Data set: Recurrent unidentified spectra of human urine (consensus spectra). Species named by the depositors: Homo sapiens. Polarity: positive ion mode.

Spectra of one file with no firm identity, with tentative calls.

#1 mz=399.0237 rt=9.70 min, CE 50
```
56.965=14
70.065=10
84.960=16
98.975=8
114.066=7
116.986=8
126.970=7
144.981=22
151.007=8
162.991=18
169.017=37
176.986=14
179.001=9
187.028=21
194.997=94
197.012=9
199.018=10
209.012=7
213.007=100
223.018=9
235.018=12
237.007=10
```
Reads as metal adduct ion. Estimated probability 0.53.

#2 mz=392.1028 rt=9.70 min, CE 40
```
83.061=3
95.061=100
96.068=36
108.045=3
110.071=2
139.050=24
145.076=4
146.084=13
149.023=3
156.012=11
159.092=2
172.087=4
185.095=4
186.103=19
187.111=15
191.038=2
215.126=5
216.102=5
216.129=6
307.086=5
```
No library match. Candidate ion formulas, none certain: C16H18N5O5S+ (score 0.59, explains 92%). The first would be C16H17N5O5S as [M+H]+. Under C16H18N5O5S+: fragments: 307.086 C13H15N4O3S+, 216.102 C13H14NO2+, 186.103 C11H12N3+, 172.087 C10H10N3+, 156.012 C6H6NO2S+, 139.050 C6H7N2O2+, 95.061 C5H7N2+.

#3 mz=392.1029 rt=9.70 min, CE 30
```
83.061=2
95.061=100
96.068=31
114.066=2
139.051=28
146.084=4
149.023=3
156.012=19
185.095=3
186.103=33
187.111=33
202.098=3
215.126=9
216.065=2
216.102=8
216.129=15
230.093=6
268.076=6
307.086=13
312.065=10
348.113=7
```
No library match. Candidate ion formulas, none certain: C16H18N5O5S+ (score 0.57, explains 90%). The first would be C16H17N5O5S as [M+H]+. Under C16H18N5O5S+: fragment formulas: 348.113 C15H18N5O3S+, 312.065 C12H14N3O5S+, 307.086 C13H15N4O3S+, 268.076 C11H14N3O3S+, 216.102 C13H14NO2+, 186.103 C11H12N3+, 156.012 C6H6NO2S+, 139.051 C6H7N2O2+, 95.061 C5H7N2+.

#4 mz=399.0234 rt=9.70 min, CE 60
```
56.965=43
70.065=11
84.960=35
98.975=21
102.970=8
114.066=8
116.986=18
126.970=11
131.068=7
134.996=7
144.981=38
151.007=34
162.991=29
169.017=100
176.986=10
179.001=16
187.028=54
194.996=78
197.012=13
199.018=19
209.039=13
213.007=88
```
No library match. No formula scored well. By mass alone: 114.066 C4H8N3O+, 70.065 C4H8N+.

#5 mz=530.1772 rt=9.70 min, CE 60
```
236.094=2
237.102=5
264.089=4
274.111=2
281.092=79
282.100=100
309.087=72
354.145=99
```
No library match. Candidate ion formulas, none certain: C25H28N3O10+ (score 0.38, explains 100%). Neutral losses: C6H8O6 to 354.145.

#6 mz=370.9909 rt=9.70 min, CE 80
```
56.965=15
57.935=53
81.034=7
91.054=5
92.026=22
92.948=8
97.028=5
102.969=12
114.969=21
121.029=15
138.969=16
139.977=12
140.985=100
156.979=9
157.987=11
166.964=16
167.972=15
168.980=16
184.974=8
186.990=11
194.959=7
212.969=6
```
Reads as inorganic or metal-containing ion. Estimated probability 0.80.

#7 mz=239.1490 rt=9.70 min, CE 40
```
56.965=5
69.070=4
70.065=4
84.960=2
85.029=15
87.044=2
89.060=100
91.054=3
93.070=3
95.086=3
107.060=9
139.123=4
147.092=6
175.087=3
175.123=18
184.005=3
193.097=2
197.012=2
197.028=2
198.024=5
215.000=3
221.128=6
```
Tentatively pentaethylene glycol, OCCOCCOCCOCCOCCO or a related isomer (C10H22O6, [M+H]+). Class: Organooxygen compounds. Estimated probability 0.57.
Ranked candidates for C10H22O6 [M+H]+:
- pentaethylene glycol, OCCOCCOCCOCCOCCO: 0.43
- none of these: 0.57
Assigned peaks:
- 89.060 C4H9O2+
- 85.029 C4H5O2+

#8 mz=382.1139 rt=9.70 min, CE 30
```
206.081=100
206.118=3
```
Best ion formula, uncertain: C17H20NO9+. Estimated probability 0.54.
Assigned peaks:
- 206.081 C11H12NO3+

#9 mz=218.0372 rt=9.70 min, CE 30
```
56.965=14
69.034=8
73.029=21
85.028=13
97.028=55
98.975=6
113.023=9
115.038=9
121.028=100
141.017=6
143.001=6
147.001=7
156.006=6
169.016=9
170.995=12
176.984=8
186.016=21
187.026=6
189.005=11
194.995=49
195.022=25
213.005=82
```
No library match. No formula scored well.

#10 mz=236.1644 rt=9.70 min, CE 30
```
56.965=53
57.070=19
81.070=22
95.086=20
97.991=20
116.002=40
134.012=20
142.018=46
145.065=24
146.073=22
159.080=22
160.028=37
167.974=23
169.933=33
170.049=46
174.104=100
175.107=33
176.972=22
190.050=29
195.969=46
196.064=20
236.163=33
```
Best ion formula, uncertain: C14H22NO2+. A better scan would help confirm this. Much of the strong signal is not assigned to this ion.

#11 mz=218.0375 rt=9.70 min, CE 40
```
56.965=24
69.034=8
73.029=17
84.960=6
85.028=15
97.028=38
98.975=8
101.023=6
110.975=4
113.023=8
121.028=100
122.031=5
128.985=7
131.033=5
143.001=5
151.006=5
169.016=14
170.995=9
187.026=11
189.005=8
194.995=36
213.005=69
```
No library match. No formula scored well.

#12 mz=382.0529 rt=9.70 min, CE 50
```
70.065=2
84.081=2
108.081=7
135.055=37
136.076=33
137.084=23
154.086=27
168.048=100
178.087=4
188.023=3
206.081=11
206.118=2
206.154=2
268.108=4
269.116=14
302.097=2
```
Likely formula C15H15N3O5S2 ([M+H]+, ion C15H16N3O5S2+). Estimated probability 0.89.
Assigned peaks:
- 269.116 C15H15N3O2+•
- 268.108 C15H14N3O2+
- 206.081 C11H12NO3+
- 178.087 C10H12NO2+
- 168.048 C8H10NOS+
- 154.086 C8H12NO2+
- 137.084 C8H11NO+•
- 136.076 C8H10NO+
- 135.055 C7H7N2O+
- 108.081 C7H10N+

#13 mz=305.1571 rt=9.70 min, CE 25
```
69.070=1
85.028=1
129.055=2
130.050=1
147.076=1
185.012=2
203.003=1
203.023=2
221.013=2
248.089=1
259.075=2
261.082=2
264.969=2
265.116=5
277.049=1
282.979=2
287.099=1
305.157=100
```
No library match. No formula scored well. By mass alone: 147.076 C5H11N2O3+, 130.050 C5H8NO3+, 69.070 C5H9+.

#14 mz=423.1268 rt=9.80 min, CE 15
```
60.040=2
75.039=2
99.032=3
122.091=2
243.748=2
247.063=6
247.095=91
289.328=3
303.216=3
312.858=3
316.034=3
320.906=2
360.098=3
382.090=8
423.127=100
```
Best ion formula, uncertain: C18H24NaO10+. Estimated probability 0.78.
Assigned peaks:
- 423.127 C18H24NaO10+ (precursor)
- 247.095 C12H16NaO4+

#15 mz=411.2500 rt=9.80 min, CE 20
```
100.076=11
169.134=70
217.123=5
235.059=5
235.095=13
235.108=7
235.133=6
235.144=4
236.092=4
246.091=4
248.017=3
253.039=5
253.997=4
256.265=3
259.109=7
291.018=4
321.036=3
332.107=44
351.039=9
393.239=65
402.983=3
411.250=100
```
Best ion formula, uncertain: C21H35N2O6+. Estimated probability 0.63.
Assigned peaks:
- 411.250 C21H35N2O6+ (precursor)
- 393.239 C21H33N2O5+
- 236.092 C12H14NO4+
- 235.144 C13H19N2O2+
- 235.133 C14H19O3+
- 235.108 C12H15N2O3+
- 217.123 C14H17O2+
- 169.134 C9H17N2O+
- 100.076 C5H10NO+
